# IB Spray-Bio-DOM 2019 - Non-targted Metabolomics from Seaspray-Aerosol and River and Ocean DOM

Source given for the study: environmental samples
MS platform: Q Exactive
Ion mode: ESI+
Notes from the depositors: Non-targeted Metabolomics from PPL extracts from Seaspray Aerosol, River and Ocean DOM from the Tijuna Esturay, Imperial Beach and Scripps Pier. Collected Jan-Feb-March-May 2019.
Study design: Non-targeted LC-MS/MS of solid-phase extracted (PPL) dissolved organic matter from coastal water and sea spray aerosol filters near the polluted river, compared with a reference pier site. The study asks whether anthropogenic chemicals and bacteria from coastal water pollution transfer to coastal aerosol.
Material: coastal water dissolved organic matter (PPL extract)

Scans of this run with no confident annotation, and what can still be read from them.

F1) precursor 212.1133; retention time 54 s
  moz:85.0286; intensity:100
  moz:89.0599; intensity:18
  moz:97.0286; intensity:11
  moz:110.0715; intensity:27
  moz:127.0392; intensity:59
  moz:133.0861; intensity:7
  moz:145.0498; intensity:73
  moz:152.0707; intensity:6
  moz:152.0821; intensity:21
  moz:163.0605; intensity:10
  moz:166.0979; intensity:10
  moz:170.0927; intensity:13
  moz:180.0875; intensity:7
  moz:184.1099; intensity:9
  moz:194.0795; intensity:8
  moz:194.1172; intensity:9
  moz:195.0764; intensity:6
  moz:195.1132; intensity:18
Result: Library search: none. No confident formula. Small ions: 170.0927 C7H12N3O2+, 166.0979 C8H12N3O+, 152.0821 C7H10N3O+, 110.0715 C5H8N3+, 89.0599 C4H9O2+. Possible markers: 110.0715 (histidine immonium), 89.0599 (polyethylene glycol unit).

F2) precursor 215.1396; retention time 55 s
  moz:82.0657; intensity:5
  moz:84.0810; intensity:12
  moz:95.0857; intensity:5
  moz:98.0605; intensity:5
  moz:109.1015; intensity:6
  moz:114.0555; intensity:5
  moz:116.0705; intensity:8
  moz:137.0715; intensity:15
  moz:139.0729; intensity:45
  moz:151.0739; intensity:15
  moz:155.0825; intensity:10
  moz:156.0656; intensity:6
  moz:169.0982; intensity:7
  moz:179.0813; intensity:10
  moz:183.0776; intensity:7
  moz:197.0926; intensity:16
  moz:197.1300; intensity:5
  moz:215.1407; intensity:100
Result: Ion formula probably C10H19N2O3+. This scan alone may not settle the call.

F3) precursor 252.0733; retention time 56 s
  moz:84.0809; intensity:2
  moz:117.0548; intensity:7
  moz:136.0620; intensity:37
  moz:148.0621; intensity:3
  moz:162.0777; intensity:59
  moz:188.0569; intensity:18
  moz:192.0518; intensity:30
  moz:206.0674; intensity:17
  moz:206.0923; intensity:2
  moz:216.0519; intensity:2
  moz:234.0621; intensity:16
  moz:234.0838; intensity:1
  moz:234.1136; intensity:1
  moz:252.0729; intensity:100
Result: [M+H]+ of C9H9N5O4, probably 2-(9H-purin-6-ylamino)butanedioic acid, O=C(O)CC(Nc1ncnc2[nH]cnc12)C(=O)O.
Fragment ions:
- 136.0620: C5H6N5+ protonated adenine
- 148.0621: C6H6N5+ (C3H4O4 lost)
- 162.0777: C7H8N5+ (C2H2O4 lost)
- 188.0569: C8H6N5O+ (CH2O2 + H2O lost)
- 192.0518: C7H6N5O2+ (piece *C(Nc1ncnc2[nH]cnc12)C(=O)O)
- 206.0674: C8H8N5O2+ (CH2O2 lost)
- 234.0621: C9H8N5O3+ (H2O lost)
- 252.0729: C9H10N5O4+ (precursor)
Ranked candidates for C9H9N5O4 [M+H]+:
- 2-(9H-purin-6-ylamino)butanedioic acid, O=C(O)CC(Nc1ncnc2[nH]cnc12)C(=O)O 70%
- not listed 30%

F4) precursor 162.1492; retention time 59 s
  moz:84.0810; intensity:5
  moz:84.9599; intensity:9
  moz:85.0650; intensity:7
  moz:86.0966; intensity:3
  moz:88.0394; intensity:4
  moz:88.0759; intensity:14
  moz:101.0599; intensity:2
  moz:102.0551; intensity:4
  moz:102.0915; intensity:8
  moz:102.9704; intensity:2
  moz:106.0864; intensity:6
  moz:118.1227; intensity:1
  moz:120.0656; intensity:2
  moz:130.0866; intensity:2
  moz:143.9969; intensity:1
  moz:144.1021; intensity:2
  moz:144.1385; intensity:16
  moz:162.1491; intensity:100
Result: Likely formula C8H19NO2 ([M+H]+, ion C8H20NO2+).
Fragment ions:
- 84.0810: C5H10N+ (C3H10O2 lost)
- 85.0650: C5H9O+ (C3H11NO lost)
- 86.0966: C5H12N+ (C3H8O2 lost)
- 88.0759: C4H10NO+ (C4H10O lost)
- 102.0915: C5H12NO+ (C3H8O lost)
- 106.0864: C4H12NO2+ (C4H8 lost)
- 118.1227: C6H16NO+ (C2H4O lost)
- 144.1385: C8H18NO+ (H2O lost)
- 162.1491: C8H20NO2+ (precursor)
Ranked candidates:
- 2-[butyl(2-hydroxyethyl)amino]ethanol, CCCCN(CCO)CCO as [M+H]+ 12%
- octanoate, CCCCCCCC(=O)O as [M+NH4]+ 4%
- not listed 84%

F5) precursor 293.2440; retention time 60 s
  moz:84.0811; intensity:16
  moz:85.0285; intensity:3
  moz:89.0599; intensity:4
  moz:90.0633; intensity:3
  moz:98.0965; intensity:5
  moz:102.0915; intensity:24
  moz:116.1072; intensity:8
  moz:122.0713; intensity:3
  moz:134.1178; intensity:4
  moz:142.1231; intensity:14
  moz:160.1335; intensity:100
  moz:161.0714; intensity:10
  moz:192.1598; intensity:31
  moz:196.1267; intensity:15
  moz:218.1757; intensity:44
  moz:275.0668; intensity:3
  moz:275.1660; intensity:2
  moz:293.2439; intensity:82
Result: [M+H]+ of C14H32N2O4, probably Edetol, CC(O)CN(CCN(CC(C)O)CC(C)O)CC(C)O.
Fragment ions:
- 84.0811: C5H10N+
- 98.0965: C6H12N+ (C8H21NO4 lost)
- 102.0915: C5H12NO+ (C9H21NO3 lost)
- 116.1072: C6H14NO+ (C8H19NO3 lost)
- 134.1178: C6H16NO2+ (piece *N(CC(C)O)CC(C)O)
- 142.1231: C8H16NO+ (C6H17NO3 lost)
- 160.1335: C8H18NO2+ (piece *CCN(CC(C)O)CC(C)O)
- 192.1598: C9H22NO3+ (C5H11NO lost)
- 218.1757: C11H24NO3+ (C3H9NO lost)
- 293.2439: C14H33N2O4+ (precursor)
Ranked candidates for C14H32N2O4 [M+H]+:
- Edetol, CC(O)CN(CCN(CC(C)O)CC(C)O)CC(C)O 71%
- CCC(O)N(CCN(C(O)CC)C(O)CC)C(O)CC 4%
- not listed 25%

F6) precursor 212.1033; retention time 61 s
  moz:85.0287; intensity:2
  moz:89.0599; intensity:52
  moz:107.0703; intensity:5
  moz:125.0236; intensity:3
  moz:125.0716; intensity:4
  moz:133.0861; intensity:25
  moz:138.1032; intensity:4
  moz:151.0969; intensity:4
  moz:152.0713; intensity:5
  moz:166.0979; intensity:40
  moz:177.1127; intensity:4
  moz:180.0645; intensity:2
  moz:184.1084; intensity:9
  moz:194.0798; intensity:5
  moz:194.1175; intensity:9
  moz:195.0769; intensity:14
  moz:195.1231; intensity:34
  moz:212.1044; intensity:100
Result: Likely formula C9H13N3O3 ([M+H]+, ion C9H14N3O3+).
Fragment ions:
- 85.0287: C4H5O2+ (C5H9N3O lost)
- 89.0599: C4H9O2+ (C5H5N3O lost)
- 107.0703: C4H11O3+ (C5H3N3 lost)
- 125.0236: C6H5O3+ (C3H9N3 lost)
- 125.0716: C6H9N2O+ (C3H5NO2 lost)
- 138.1032: C7H12N3+ (C2H2O3 lost)
- 152.0713: C8H10NO2+ (CH4N2O lost)
- 166.0979: C8H12N3O+ (CH2O2 lost)
- 184.1084: C8H14N3O2+ (CO lost)
- 195.0769: C9H11N2O3+ (NH3 lost)
- 212.1044: C9H14N3O3+ (precursor)

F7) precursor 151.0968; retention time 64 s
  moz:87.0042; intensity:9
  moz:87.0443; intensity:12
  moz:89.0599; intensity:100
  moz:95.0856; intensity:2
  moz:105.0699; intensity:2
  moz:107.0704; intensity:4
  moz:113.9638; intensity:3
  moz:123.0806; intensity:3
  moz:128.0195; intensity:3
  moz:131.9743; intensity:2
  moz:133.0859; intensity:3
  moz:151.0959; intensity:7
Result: [M+H]+ of C6H14O4, probably Triethylene glycol, OCCOCCOCCO. Class: Organooxygen compounds.
Fragment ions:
- 87.0443: C4H7O2+ (C2H8O2 lost)
- 89.0599: C4H9O2+ (piece *CCOCCO)
- 107.0704: C4H11O3+ (C2H4O lost)
- 151.0959: C6H15O4+ (precursor)
Ranked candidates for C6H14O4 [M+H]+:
- Triethylene glycol, OCCOCCOCCO 79%
- not listed 21%

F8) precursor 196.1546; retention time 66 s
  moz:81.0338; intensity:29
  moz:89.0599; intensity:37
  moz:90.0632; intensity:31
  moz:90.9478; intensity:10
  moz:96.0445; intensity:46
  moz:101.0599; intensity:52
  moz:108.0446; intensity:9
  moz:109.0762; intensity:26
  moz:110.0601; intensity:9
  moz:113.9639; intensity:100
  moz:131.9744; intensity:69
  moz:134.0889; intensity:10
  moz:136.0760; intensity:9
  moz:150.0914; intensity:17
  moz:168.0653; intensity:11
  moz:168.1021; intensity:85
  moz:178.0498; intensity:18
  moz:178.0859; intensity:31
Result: Likely inorganic or metal-containing ion. This scan alone may not settle the call.

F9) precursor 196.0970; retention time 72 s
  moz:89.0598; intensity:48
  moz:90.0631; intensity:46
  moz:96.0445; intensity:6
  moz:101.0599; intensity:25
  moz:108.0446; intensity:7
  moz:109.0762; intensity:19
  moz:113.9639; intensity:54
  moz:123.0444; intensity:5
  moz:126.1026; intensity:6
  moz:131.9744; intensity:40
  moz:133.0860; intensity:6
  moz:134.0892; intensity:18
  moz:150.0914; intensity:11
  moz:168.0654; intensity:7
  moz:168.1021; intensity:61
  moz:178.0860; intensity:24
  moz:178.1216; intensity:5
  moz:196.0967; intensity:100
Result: Ion formula probably C10H14NO3+.
Fragment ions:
- 89.0598: C4H9O2+ (C6H5NO lost)
- 96.0445: C5H6NO+ (C5H8O2 lost)
- 101.0599: C5H9O2+ (C5H5NO lost)
- 108.0446: C6H6NO+ (C4H8O2 lost)
- 123.0444: C7H7O2+ (C3H7NO lost)
- 150.0914: C9H12NO+ (CH2O2 lost)
- 168.0654: C8H10NO3+ (C2H4 lost)
- 168.1021: C9H14NO2+ (CO lost)
- 178.0860: C10H12NO2+ (H2O lost)
- 196.0967: C10H14NO3+ (precursor)

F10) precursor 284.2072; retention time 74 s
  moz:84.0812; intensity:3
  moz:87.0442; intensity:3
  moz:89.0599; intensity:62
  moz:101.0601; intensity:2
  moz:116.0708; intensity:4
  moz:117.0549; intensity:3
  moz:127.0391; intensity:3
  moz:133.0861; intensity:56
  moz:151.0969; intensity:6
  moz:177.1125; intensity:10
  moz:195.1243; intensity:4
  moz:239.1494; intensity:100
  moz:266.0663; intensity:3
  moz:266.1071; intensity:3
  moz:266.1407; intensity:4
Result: Likely formula C12H26O6 ([M+NH4]+, ion C12H30NO6+).
Fragment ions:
- 89.0599: C4H9O2+ (C8H21NO4 lost)
- 151.0969: C6H15O4+ (C6H15NO2 lost)
- 239.1494: C10H23O6+ (C2H7N lost)
Ranked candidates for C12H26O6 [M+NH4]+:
- 3,6,9,12,15-Pentaoxaheptadecan-1-ol, CCOCCOCCOCCOCCOCCO 41%
- not listed 59%

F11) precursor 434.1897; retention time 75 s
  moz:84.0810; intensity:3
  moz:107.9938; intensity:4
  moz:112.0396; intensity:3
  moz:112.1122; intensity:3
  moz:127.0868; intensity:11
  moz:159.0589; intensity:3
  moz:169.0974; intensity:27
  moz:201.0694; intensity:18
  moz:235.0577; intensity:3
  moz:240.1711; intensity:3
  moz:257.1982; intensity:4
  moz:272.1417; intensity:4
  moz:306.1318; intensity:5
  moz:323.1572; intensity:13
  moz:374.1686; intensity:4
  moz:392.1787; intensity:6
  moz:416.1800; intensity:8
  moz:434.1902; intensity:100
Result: Likely formula C17H31N5O4S2 ([M+H]+, ion C17H32N5O4S2+).
Fragment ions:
- 84.0810: C5H10N+
- 107.9938: C2H6NS2+
- 112.0396: C5H6NO2+
- 112.1122: C7H14N+
- 127.0868: C6H11N2O+
- 159.0589: C6H11N2OS+
- 169.0974: C8H13N2O2+
- 240.1711: C12H22N3O2+ (C5H10N2O2S2 lost)
- 257.1982: C12H25N4O2+ (C5H7NO2S2 lost)
- 306.1318: C12H24N3O2S2+ (C5H8N2O2 lost)
- 323.1572: C12H27N4O2S2+ (C5H5NO2 lost)
- 374.1686: C15H28N5O2S2+ (C2H4O2 lost)
- 392.1787: C15H30N5O3S2+ (C2H2O lost)
- 416.1800: C17H30N5O3S2+ (H2O lost)
- 434.1902: C17H32N5O4S2+ (precursor)

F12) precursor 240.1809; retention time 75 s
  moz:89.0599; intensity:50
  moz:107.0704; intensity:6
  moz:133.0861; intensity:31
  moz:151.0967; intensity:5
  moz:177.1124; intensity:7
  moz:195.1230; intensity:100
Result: [M+NH4]+ of C10H22O5, probably 3,6,9,12-Tetraoxatetradecan-1-ol, CCOCCOCCOCCOCCO.
Fragment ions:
- 89.0599: C4H9O2+ (C6H17NO3 lost)
- 107.0704: C4H11O3+ (piece *OCCOCCO)
- 151.0967: C6H15O4+ (piece *OCCOCCOCCO)
- 177.1124: C8H17O4+ (C2H9NO lost)
- 195.1230: C8H19O5+ (C2H7N lost)
Ranked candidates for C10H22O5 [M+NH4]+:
- 3,6,9,12-Tetraoxatetradecan-1-ol, CCOCCOCCOCCOCCO 73%
- not listed 27%

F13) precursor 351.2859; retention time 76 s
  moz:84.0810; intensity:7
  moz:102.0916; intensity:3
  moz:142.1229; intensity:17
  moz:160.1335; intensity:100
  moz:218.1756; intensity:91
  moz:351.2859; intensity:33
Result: Tentatively CC(O)COC(C)CN(CCN(CC(C)O)CC(C)O)CC(C)O (C17H38N2O5, [M+H]+).
Fragment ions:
- 84.0810: C5H10N+
- 142.1229: C8H16NO+
- 160.1335: C8H18NO2+ (C9H21NO3 lost)
- 218.1756: C11H24NO3+ (C6H15NO2 lost)
- 351.2859: C17H39N2O5+ (precursor)
Ranked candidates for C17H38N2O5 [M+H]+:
- CC(O)COC(C)CN(CCN(CC(C)O)CC(C)O)CC(C)O 62%
- not listed 38%

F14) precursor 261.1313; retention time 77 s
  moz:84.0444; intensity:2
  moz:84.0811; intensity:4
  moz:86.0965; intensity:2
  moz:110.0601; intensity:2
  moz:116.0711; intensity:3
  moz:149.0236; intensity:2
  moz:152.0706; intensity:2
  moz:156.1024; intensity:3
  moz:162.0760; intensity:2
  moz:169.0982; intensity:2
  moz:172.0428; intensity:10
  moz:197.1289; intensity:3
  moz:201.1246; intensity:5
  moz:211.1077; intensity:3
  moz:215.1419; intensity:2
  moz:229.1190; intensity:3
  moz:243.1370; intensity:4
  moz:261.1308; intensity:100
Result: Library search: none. No confident formula. Small ions: 156.1024 C8H14NO2+, 152.0706 C8H10NO2+, 116.0711 C5H10NO2+, 110.0601 C6H8NO+, 86.0965 C5H12N+, 84.0811 C5H10N+, 84.0444 C4H6NO+. Possible markers: 86.0965 (leucine or isoleucine immonium), 84.0811 (lysine or pipecolate immonium), 84.0444 (glutamate or glutamine fragment).

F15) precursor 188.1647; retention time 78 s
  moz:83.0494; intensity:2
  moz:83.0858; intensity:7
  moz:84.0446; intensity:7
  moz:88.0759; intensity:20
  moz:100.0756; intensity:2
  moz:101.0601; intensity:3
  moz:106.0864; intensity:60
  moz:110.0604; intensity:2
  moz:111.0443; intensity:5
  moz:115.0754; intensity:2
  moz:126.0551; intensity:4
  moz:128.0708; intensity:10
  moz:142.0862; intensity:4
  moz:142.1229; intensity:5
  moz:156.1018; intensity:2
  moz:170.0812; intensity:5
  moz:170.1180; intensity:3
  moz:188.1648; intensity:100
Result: Tentatively Cyclohexyldiethanolamine, OCCN(CCO)C1CCCCC1 (C10H21NO2, [M+H]+).
Fragment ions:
- 83.0494: C5H7O+ (C5H15NO lost)
- 83.0858: C6H11+ (C4H11NO2 lost)
- 84.0446: C4H6NO+ (C6H16O lost)
- 88.0759: C4H10NO+ (C6H12O lost)
- 101.0601: C5H9O2+ (C5H13N lost)
- 106.0864: C4H12NO2+ (C6H10 lost)
- 142.1229: C8H16NO+ (C2H6O lost)
- 188.1648: C10H22NO2+ (precursor)
Ranked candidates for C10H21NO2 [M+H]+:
- Cyclohexyldiethanolamine, OCCN(CCO)C1CCCCC1 67%
- not listed 33%
